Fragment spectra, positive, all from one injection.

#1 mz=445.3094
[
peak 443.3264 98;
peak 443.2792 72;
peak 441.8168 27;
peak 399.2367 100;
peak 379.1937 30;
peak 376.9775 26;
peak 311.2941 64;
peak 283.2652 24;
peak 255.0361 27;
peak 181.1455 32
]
Tentative composition C31H41O2+. Retention 630 s.

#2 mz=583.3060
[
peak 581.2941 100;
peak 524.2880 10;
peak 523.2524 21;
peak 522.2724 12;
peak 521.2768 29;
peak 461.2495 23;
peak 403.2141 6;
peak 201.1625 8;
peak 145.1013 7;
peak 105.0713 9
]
Small ions: 145.1013 C11H13+. Formula: undetermined. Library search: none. Retention 332 s.

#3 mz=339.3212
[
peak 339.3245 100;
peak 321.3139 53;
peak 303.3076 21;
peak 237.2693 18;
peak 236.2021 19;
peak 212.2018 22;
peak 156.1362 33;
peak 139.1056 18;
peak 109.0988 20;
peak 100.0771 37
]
Formula: undetermined. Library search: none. Retention 510 s.

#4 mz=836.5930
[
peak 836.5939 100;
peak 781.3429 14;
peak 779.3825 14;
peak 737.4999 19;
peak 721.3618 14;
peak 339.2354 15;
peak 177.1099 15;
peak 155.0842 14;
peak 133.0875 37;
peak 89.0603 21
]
Small ions: 89.0603 C4H9O2+. Commonly read as 89.0603 (polyethylene glycol unit), though other structures fit. Formula: undetermined. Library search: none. Retention 351 s.

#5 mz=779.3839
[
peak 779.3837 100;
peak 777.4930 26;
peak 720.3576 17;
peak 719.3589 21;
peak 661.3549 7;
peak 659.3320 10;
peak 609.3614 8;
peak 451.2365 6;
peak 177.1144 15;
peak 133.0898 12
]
Mass differences fit C2H4O2 to 719.3589. Formula: undetermined. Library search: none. Retention 357 s.

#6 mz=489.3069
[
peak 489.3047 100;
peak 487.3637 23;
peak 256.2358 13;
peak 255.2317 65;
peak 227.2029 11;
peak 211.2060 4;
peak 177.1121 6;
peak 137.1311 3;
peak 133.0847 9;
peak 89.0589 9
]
Tentative composition C25H45O9+. This spectrum alone may not be enough to confirm it. Retention 406 s.
Peaks: m/z 489.3047 C25H45O9+ (precursor); m/z 255.2317 C16H31O2+; m/z 211.2060 C14H27O+; m/z 89.0589 C4H9O2+

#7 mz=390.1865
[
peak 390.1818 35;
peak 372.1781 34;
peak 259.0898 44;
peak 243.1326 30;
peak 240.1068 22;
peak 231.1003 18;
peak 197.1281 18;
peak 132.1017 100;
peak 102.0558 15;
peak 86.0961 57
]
Ion C16H28N3O8+, likely [M+H]+ of C16H27N3O8; structure open. Retention 117 s.
Structure candidates for C16H27N3O8 [M+H]+, most likely first: Glu-Glu-Ile, CCC(C)C(NC(=O)C(CCC(=O)O)NC(=O)C(N)CCC(=O)O)C(=O)O 0.18; Glu-Glu-Leu, CC(C)CC(NC(=O)C(CCC(=O)O)NC(=O)C(N)CCC(=O)O)C(=O)O 0.14; something else 0.68
Peaks: m/z 390.1818 C16H28N3O8+ (precursor); m/z 372.1781 C16H26N3O7+; m/z 243.1326 C11H19N2O4+; m/z 240.1068 C8H18NO7+; m/z 231.1003 C14H15O3+; m/z 197.1281 C10H17N2O2+; m/z 132.1017 C6H14NO2+; m/z 86.0961 C5H12N+

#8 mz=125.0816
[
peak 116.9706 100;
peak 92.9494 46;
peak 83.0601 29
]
Tentative composition C5H9N4+. May be an in-source fragment. Retention 623 s.

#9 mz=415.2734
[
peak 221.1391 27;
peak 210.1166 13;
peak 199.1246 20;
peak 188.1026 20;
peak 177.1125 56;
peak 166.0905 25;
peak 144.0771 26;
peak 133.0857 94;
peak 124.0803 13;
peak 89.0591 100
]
Small ions: 89.0591 C4H9O2+. Commonly read as 89.0591 (polyethylene glycol unit), though other structures fit. Formula: undetermined. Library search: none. Retention 197 s.

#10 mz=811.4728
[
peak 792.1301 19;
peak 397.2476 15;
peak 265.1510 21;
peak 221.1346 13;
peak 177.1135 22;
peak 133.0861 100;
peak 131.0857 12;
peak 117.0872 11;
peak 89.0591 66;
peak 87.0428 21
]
Small ions: 131.0857 C10H11+, 89.0591 C4H9O2+, 87.0428 C4H7O2+. Commonly read as 89.0591 (polyethylene glycol unit), though other structures fit. Formula: undetermined. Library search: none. Retention 197 s.

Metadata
Organism or sample type: Homo sapiens
Mass spectrometer: maXis
Study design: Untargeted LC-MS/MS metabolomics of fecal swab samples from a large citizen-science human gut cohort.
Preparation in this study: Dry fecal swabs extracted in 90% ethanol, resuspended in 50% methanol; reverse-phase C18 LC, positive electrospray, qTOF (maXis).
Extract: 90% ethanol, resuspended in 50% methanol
Clinical group: unhealthy (not otherwise specified)
Material: feces
Title: AmericanGut3K dataset
Tags: Fecal
Repository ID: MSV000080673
